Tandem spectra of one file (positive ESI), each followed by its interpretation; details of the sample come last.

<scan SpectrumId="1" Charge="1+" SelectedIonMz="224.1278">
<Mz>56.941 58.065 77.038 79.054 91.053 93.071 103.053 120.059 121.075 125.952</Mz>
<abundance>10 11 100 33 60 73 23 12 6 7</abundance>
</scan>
The ion is C12H18NO3+. This scan alone may not settle the call. (p = 0.98). It comes off at 7.9 min.
Ranked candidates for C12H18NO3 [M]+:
- tyrosine betaine, C[N+](C)(C)C(Cc1ccc(O)cc1)C(=O)O (9%)
- C[N+](C)(C)CC(OC(=O)O)c1ccccc1 (in silico) (4%)
- not listed (87%)
Assigned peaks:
- 91.053 C7H7+
- 79.054 C6H7+
- 77.038 C6H5+
- 58.065 C3H8N+

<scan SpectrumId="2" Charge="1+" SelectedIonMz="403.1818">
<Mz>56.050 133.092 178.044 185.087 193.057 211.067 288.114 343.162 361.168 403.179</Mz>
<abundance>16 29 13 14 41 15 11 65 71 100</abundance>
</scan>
Tentatively CC(=O)N(O)CCCNC(=O)CC1(O)CC(=O)N(CCCN(O)C(C)=O)C1=O or a related isomer (C16H26N4O8, [M+H]+). (p = 0.52). It comes off at 7.9 min.
Ranked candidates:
- CC(=O)N(O)CCCNC(=O)CC1(O)CC(=O)N(CCCN(O)C(C)=O)C1=O as [M+H]+ (44%)
- Schizokinen, CC(=O)N(O)CCCNC(=O)CC(O)(CC(=O)NCCCN(O)C(C)=O)C(=O)O as [M+H-H2O]+ (28%)
- not listed (28%)
Assigned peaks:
- 403.179 C16H27N4O8+ (precursor)
- 361.168 C14H25N4O7+ loss of C2H2O
- 211.067 C4H11N4O6+
- 56.050 C3H6N+

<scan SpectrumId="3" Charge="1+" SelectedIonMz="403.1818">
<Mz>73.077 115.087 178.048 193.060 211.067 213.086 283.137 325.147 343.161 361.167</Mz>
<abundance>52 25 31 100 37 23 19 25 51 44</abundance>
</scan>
Likely formula C16H26N4O8 ([M+H]+, ion C16H27N4O8+). (p = 0.83). It comes off at 7.9 min.
Ranked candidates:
- CC(=O)N(O)CCCNC(=O)CC1(O)CC(=O)N(CCCN(O)C(C)=O)C1=O as [M+H]+ (50%)
- Schizokinen, CC(=O)N(O)CCCNC(=O)CC(O)(CC(=O)NCCCN(O)C(C)=O)C(=O)O as [M+H-H2O]+ (25%)
- not listed (25%)
Assigned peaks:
- 325.147 C14H21N4O5+ loss of C2H6O3
- 283.137 C11H23O8+
- 213.086 C9H13N2O4+
- 211.067 C4H11N4O6+
- 193.060 C9H9N2O3+
- 73.077 C3H9N2+

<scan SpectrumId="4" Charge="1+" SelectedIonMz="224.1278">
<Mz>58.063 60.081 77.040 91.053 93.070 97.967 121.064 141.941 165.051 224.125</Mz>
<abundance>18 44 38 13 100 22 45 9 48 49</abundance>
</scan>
The ion is C12H18NO3+. This scan alone may not settle the call. It comes off at 7.9 min.

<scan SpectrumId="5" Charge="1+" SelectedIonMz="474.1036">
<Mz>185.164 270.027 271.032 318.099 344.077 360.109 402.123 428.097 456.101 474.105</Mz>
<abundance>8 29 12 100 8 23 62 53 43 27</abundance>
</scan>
Reads as metal adduct ion. (p = 0.79). It comes off at 7.9 min.

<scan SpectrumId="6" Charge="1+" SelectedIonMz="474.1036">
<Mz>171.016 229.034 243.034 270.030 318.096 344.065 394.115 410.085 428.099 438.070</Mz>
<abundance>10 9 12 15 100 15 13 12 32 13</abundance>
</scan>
Reads as metal adduct ion. This scan alone may not settle the call. (p = 0.78). It comes off at 7.9 min.

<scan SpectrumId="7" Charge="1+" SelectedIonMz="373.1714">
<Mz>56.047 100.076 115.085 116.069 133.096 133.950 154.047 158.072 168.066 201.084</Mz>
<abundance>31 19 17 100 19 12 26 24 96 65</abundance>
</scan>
Small ions: 133.096 C5H13N2O2+, 100.076 C5H10NO+. Formula: undetermined. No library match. It comes off at 7.9 min.

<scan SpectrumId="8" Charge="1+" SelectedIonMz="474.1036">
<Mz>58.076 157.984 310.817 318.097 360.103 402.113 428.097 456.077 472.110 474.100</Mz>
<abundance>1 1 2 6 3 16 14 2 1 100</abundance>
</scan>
Reads as metal adduct ion. (p = 0.79). It comes off at 7.9 min.

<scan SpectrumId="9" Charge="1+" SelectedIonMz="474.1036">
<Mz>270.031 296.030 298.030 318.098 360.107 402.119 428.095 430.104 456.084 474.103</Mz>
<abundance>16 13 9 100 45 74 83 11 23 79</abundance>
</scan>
Reads as metal adduct ion. (p = 0.79). It comes off at 7.9 min.

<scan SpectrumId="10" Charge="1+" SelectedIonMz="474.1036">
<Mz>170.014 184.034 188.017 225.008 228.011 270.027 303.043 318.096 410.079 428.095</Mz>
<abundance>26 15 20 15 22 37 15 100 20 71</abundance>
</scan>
Reads as metal adduct ion. This scan alone may not settle the call. (p = 0.78). It comes off at 7.9 min.

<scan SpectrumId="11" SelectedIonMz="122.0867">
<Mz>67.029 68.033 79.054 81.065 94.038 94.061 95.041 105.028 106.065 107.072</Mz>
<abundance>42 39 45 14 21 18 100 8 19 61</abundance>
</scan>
Formula: undetermined. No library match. It comes off at 8.0 min.

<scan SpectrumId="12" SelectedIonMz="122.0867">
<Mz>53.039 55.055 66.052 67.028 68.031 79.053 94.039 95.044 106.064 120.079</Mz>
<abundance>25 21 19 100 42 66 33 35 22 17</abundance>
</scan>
Formula: undetermined. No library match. It comes off at 8.0 min.

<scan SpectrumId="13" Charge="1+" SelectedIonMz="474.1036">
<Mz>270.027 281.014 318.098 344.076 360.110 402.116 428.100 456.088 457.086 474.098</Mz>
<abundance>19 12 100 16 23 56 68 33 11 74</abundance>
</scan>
Reads as metal adduct ion. (p = 0.79). It comes off at 8.0 min.

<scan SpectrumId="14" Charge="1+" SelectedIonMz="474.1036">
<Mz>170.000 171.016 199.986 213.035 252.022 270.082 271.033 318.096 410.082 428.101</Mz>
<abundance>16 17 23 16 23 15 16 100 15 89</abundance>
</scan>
Reads as metal adduct ion. This scan alone may not settle the call. (p = 0.78). It comes off at 8.0 min.

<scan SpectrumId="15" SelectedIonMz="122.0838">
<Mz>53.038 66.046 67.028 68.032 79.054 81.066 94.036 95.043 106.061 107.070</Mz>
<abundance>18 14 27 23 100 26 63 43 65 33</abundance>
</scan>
Small ions: 79.054 C6H7+, 67.028 C3H3N2+, 53.038 C4H5+. Formula: undetermined. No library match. It comes off at 8.0 min.

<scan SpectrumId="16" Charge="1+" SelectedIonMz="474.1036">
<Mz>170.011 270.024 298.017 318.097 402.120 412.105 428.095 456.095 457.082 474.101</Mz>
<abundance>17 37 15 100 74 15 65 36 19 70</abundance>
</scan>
Reads as metal adduct ion. (p = 0.79). It comes off at 8.0 min.

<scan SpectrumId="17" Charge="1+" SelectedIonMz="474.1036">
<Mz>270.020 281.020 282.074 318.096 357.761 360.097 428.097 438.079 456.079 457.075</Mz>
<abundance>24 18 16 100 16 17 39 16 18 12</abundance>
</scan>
Reads as metal adduct ion. This scan alone may not settle the call. (p = 0.78). It comes off at 8.0 min.

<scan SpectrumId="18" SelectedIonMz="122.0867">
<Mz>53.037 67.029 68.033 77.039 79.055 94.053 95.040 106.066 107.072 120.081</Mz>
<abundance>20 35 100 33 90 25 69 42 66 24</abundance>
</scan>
Formula: undetermined. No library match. It comes off at 8.0 min.

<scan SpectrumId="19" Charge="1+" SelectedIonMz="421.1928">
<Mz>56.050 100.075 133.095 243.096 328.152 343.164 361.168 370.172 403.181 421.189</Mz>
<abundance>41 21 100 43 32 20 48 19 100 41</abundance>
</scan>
The ion is C16H29N4O9+. Class: Fatty Acyls. (p = 1.00). It comes off at 8.0 min.
Assigned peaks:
- 421.189 C16H29N4O9+ (precursor)
- 403.181 C16H27N4O8+ loss of H2O
- 361.168 C14H25N4O7+ loss of C2H4O2
- 243.096 C10H15N2O5+
- 100.075 C5H10NO+

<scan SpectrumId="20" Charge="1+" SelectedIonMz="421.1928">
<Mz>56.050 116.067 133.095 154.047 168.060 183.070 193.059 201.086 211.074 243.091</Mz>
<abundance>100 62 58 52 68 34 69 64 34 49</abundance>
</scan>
[M+H]+ of C16H28N4O9; best candidate, uncertain: Schizokinen, CC(=O)N(O)CCCNC(=O)CC(O)(CC(=O)NCCCN(O)C(C)=O)C(=O)O. Class: Fatty Acyls. (p = 0.51). It comes off at 8.0 min.
Ranked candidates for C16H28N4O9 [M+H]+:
- Schizokinen, CC(=O)N(O)CCCNC(=O)CC(O)(CC(=O)NCCCN(O)C(C)=O)C(=O)O (51%)
- C=C(O)N(O)CCCNC(=O)CC(O)(CC(=O)NCCCN(O)C(=C)O)C(=O)O (7%)
- not listed (42%)
Assigned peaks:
- 243.091 C5H15N4O7+
- 211.074 C14H11O2+
- 201.086 C8H13N2O4+
- 193.059 C9H9N2O3+
- 168.060 C3H10N3O5+
- 154.047 C5H6N4O2+•
- 56.050 C3H6N+

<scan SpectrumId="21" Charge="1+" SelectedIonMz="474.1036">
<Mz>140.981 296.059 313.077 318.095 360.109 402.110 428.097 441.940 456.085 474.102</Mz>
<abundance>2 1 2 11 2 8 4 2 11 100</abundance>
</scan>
Reads as metal adduct ion. This scan alone may not settle the call. (p = 0.78). It comes off at 8.0 min.

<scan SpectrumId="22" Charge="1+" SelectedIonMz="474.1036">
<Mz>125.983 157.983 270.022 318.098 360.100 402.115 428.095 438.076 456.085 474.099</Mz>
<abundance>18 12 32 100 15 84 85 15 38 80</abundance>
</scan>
Reads as metal adduct ion. This scan alone may not settle the call. (p = 0.78). It comes off at 8.0 min.

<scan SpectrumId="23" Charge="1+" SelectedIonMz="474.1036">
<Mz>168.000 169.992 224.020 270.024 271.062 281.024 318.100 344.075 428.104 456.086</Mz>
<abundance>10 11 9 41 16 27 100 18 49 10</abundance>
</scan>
Reads as metal adduct ion. This scan alone may not settle the call. (p = 0.78). It comes off at 8.0 min.

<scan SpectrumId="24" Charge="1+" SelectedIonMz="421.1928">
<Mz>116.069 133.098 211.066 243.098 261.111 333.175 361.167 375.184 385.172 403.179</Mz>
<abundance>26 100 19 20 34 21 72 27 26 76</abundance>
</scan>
The ion is C16H29N4O9+. It comes off at 8.0 min.

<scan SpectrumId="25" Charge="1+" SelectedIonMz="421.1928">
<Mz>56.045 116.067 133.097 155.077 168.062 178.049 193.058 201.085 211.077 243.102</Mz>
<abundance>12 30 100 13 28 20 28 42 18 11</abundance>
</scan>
[M+H]+ of C16H28N4O9; best candidate, uncertain: Schizokinen, CC(=O)N(O)CCCNC(=O)CC(O)(CC(=O)NCCCN(O)C(C)=O)C(=O)O. Class: Fatty Acyls. (p = 0.69). It comes off at 8.0 min.
Ranked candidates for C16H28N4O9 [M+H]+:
- Schizokinen, CC(=O)N(O)CCCNC(=O)CC(O)(CC(=O)NCCCN(O)C(C)=O)C(=O)O (69%)
- CC(=O)N(O)CCCNC(=O)CC(O)(CC(=O)O)C(=O)NCCCN(O)C(C)=O (in silico) (5%)
- not listed (26%)
Assigned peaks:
- 178.049 C9H8NO3+
- 133.097 C5H13N2O2+

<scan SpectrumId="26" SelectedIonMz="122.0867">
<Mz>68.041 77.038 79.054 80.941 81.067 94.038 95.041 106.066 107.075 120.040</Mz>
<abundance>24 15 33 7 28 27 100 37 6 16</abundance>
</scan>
Formula: undetermined. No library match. It comes off at 8.0 min.

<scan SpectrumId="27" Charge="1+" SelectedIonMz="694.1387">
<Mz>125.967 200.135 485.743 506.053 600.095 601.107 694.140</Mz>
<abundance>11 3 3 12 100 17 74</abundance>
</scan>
Tentative composition C36H31N3O6P3+. This scan alone may not settle the call. (p = 0.69). It comes off at 8.2 min.
Ranked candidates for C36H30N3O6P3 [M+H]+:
- c1ccc(OP2(Oc3ccccc3)=NP(Oc3ccccc3)(Oc3ccccc3)=NP(Oc3ccccc3)(Oc3ccccc3)=N2)cc1 (31%)
- not listed (69%)
Assigned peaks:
- 694.140 C36H31N3O6P3+ (precursor)
- 600.095 C30H25N3O5P3+ loss of C6H6O

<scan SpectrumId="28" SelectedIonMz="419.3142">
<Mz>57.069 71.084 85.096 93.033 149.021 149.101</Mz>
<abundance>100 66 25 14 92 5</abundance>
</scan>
Tentative composition C26H43O4+. The call may need more than this one scan. Much of the strong signal is not assigned to this ion. It comes off at 8.4 min.

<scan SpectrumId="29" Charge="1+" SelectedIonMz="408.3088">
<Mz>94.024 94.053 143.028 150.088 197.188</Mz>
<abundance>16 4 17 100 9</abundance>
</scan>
Ranked ion formulas (unconfirmed): C24H42NO4+ 0.10. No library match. It comes off at 8.5 min.

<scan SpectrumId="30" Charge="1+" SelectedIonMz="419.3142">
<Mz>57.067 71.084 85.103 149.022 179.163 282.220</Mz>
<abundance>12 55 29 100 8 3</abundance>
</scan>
Tentative composition C26H43O4+. The call may need more than this one scan. (p = 0.76). It comes off at 9.0 min.
Ranked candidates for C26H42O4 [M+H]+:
- Diisononyl phthalate, CC(C)CCCCCCOC(=O)c1ccccc1C(=O)OCCCCCCC(C)C (22%)
- Maxacalcitol, C=C1C(=CC=C2CCCC3(C)C2CCC3C(C)OCCC(C)(C)O)CC(O)CC1O (17%)
- Bis(3,5,5-trimethylhexyl) phthalate, CC(CCOC(=O)c1ccccc1C(=O)OCCC(C)CC(C)(C)C)CC(C)(C)C (6%)
- Dinonyl phthalate, CCCCCCCCCOC(=O)c1ccccc1C(=O)OCCCCCCCCC (5%)
- CC(C)CCCCCCCOC(=O)c1ccccc1C(=O)OCCCCCC(C)C (3%)
- not listed (47%)
Assigned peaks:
- 149.022 C8H5O3+
- 71.084 C5H11+

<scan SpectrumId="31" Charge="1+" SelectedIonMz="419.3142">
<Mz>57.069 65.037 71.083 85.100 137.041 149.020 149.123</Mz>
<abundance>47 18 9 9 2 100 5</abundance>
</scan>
Tentative composition C26H43O4+. The call may need more than this one scan. Much of the strong signal is not assigned to this ion. It comes off at 10.1 min.

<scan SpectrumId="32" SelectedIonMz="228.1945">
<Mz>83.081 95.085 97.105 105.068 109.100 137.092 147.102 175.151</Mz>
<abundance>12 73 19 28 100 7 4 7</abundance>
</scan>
Tentative composition C13H26NO2+. The call may need more than this one scan. (p = 0.53). It comes off at 10.8 min.
Assigned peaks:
- 109.100 C8H13+
- 95.085 C7H11+

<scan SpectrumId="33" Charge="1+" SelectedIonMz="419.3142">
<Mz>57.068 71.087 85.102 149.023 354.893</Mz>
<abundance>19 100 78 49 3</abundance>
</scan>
The ion is C26H43O4+. This scan alone may not settle the call. It comes off at 10.8 min.

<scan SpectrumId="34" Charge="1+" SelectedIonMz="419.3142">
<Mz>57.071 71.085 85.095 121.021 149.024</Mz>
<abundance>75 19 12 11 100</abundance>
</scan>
Likely formula C26H42O4 ([M+H]+, ion C26H43O4+). It comes off at 11.1 min.

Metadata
MS platform: 6530A Q-TOF LC/MS
Preparation in this study: Standards analysed by LC-MS/MS on an Agilent 6530A Q-TOF with collision energies of 10, 20 and 30 eV.
Material: schizokinen (precursor m/z 421)
Run type: standard
Dataset: Schizokinen and its analogues - MS2 - molecular networking
Accession: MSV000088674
